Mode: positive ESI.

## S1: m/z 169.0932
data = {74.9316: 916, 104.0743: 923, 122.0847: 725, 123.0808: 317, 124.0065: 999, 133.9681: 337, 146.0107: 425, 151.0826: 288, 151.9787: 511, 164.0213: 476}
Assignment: Precursor loses H2O to 151.0826. tR 11.6 min. Collision energy 35.

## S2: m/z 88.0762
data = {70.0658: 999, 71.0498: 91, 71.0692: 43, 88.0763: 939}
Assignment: Precursor loses H2O to 70.0658. Low-mass fragments fit 71.0498 C4H7O+. tR 11.7 min. Collision energy 35.

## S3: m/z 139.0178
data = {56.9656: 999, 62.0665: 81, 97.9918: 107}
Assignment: Reads as inorganic or metal-containing ion. A better scan would help confirm this. (p = 0.78). tR 11.7 min. Collision energy 35.

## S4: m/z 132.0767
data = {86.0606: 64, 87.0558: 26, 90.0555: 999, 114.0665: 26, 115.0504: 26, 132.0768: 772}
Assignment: [M+H]+ of C4H9N3O2, probably Creatine, CN(CC(=O)O)C(=N)N. (p = 0.88). tR 11.7 min. Collision energy 35.
Structure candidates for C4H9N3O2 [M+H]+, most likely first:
- Creatine, CN(CC(=O)O)C(=N)N 88%
- none of these 12%
Assigned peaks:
- 90.0555 C3H8NO2+
- 132.0768 C4H10N3O2+ precursor

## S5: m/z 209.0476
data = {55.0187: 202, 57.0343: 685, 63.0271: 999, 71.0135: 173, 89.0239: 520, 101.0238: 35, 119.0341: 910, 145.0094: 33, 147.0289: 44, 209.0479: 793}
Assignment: Best ion formula, uncertain: C7H13O5S+. (p = 0.85). tR 11.6 min. Collision energy 35.
Structure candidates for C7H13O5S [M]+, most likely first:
- C[S+](C)CC(C(=O)O)C(O)C(=O)O (in silico) 9%
- C[S+](C)CC(O)C(O)C(=O)C(=O)O (in silico) 7%
- none of these 84%
Assigned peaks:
- 55.0187 C3H3O+
- 57.0343 C3H5O+
- 63.0271 C2H7S+
- 71.0135 C3H3O2+
- 89.0239 C3H5O3+
- 119.0341 C4H7O4+
- 147.0289 C5H7O5+
- 209.0479 C7H13O5S+ precursor

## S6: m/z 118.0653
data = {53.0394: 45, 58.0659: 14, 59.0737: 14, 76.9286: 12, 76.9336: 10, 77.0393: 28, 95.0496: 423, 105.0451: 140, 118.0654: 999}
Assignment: Best ion formula, uncertain: C8H8N+. tR 11.8 min. Collision energy 35.

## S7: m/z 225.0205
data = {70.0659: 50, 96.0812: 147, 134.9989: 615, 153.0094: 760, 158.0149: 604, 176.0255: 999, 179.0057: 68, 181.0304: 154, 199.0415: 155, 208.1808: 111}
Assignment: Precursor loses CO2 to 181.0304. tR 11.6 min. Collision energy 35.

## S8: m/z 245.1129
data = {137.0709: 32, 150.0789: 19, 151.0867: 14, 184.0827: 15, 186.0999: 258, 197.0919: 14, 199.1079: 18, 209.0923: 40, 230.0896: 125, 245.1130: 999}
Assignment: [M+H]+ of C10H16N2O5, probably Palythine, COC1=C(NCC(=O)O)CC(O)(CO)CC1=N. (p = 0.79). tR 11.6 min. Collision energy 35.
Structure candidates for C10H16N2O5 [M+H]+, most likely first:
- Palythine, COC1=C(NCC(=O)O)CC(O)(CO)CC1=N 79%
- none of these 21%
Assigned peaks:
- 137.0709 C7H9N2O+
- 151.0867 C8H11N2O+
- 197.0919 C9H13N2O3+
- 199.1079 C9H15N2O3+
- 209.0923 C10H13N2O3+
- 230.0896 C9H14N2O5+•
- 245.1130 C10H17N2O5+ precursor

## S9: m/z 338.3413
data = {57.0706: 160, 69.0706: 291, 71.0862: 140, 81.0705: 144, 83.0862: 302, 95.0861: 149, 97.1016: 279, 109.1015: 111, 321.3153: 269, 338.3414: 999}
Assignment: C22H44NO+; most likely C22H43NO as [M+H]+. No structure assigned. Likely class: Fatty Acyls. (p = 0.92). tR 11.7 min. Collision energy 35.
Assigned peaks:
- 57.0706 C4H9+
- 69.0706 C5H9+
- 71.0862 C5H11+
- 81.0705 C6H9+
- 83.0862 C6H11+
- 95.0861 C7H11+
- 97.1016 C7H13+
- 109.1015 C8H13+
- 321.3153 C22H41O+
- 338.3414 C22H44NO+ precursor

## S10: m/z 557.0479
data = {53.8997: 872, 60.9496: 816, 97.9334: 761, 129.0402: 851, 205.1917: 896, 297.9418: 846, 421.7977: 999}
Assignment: Reads as inorganic or metal-containing ion. (p = 0.65). tR 11.5 min. Collision energy 35.

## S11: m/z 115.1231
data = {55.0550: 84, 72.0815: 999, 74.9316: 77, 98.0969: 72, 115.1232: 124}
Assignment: C6H15N2+; most likely C6H14N2 as [M+H]+. No structure assigned. (p = 0.73). tR 11.5 min. Collision energy 35.
Structure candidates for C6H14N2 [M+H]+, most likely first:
- 2,4,5-trimethylimidazolidine, CC1NC(C)C(C)N1 5%
- 2-methyl-1,3-diazepane, CC1NCCCCN1 4%
- N'-ethenylbutane-1,4-diamine, C=CNCCCCN 4%
- 2-(aziridin-1-yl)-2-methylpropan-1-amine, CC(C)(CN)N1CC1 3%
- none of these 84%
Assigned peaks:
- 55.0550 C4H7+
- 72.0815 C4H10N+
- 98.0969 C6H12N+
- 115.1232 C6H15N2+ precursor

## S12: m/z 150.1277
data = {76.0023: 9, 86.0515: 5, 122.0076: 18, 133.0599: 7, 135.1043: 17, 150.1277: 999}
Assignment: Ion formula C10H16N+; adduct and structure open. tR 11.7 min. Collision energy 35.

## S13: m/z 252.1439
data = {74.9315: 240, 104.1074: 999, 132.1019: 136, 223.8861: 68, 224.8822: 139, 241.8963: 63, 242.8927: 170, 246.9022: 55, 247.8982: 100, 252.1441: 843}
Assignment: Low-mass fragments fit 132.1019 C6H14NO2+, 104.1074 C5H14NO+. Formula candidates: C10H22NO6+ (score 0.35, explains 35%). tR 11.6 min. Collision energy 35.

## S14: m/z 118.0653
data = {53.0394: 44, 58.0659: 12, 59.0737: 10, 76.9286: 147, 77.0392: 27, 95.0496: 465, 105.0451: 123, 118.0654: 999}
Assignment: Best ion formula, uncertain: C8H8N+. tR 11.6 min. Collision energy 35.

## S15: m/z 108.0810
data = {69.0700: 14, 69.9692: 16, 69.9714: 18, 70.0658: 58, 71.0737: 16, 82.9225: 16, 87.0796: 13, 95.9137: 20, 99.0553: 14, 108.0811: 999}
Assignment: Best ion formula, uncertain: C7H10N+. A better scan would help confirm this. tR 11.5 min. Collision energy 35.

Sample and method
Mass spectrometer: Q Exactive
Preparation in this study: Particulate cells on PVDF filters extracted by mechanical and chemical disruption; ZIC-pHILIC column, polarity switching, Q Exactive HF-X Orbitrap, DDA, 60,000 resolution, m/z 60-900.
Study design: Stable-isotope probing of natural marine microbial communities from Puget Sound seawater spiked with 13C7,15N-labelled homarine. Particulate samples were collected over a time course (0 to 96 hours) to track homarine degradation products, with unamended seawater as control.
Sample metadata: method: HILIC positive mode DDA; latitude and longitude as deposited: 48.15 N, 123.01 W; treatment: 13C7,15N-labelled homarine; material: marine particulate matter on filter; time: 48 hours; dose: 90 nM; setting: Puget Sound seawater, 8 m depth, summer
Dataset: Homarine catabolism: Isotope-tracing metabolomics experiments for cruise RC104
